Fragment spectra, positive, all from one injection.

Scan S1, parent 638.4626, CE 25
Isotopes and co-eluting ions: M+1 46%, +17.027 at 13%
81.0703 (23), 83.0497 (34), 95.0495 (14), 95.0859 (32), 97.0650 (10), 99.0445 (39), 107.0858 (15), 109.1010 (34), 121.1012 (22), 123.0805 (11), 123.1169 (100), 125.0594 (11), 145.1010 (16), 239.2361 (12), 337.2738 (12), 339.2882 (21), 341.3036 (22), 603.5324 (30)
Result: Ion C36H64NO8+, likely [M+NH4]+ of C36H60O8; structure open. This scan alone may not settle the call. (p = 0.77). It comes off at 6.7 min.
Peak assignments: 337.2738 = C21H37O3+; 145.1010 = C11H13+; 125.0594 = C7H9O2+; 123.1169 = C9H15+; 123.0805 = C8H11O+; 121.1012 = C9H13+; 109.1010 = C8H13+; 107.0858 = C8H11+; 99.0445 = C5H7O2+; 97.0650 = C6H9O+; 95.0859 = C7H11+; 95.0495 = C6H7O+; 83.0497 = C5H7O+; 81.0703 = C6H9+

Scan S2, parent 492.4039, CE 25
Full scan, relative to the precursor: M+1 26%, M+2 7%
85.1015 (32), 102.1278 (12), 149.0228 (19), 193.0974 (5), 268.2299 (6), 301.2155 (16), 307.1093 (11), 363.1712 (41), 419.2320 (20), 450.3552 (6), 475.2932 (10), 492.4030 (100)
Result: Composition C30H54NO4+; not identified further. This scan alone may not settle the call. It comes off at 6.7 min.

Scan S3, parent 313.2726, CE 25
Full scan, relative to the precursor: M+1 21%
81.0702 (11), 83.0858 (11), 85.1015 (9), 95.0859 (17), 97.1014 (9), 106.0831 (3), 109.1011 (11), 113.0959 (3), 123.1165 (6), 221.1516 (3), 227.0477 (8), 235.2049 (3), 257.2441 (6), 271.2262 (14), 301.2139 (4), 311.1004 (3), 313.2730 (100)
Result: A weak lead: MG 16:0, C19H38O4, [M+H-H2O]+. (p = 0.67). It comes off at 6.7 min.
Peak assignments: 313.2730 = C19H37O3+ precursor; 271.2262 = C16H31O3+; 123.1165 = C9H15+; 113.0959 = C7H13O+; 109.1011 = C8H13+; 97.1014 = C7H13+; 95.0859 = C7H11+; 85.1015 = C6H13+; 83.0858 = C6H11+; 81.0702 = C6H9+

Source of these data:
Organism: Mus musculus
MS platform: Thermo Q Exactive Plus Orbitrap
Genotype: wild type
Method: positive mode, reversed phase C18
Material: liver
Time: 3 h NAC
Treatment: 24 h fasting then N-acetylcysteine
Run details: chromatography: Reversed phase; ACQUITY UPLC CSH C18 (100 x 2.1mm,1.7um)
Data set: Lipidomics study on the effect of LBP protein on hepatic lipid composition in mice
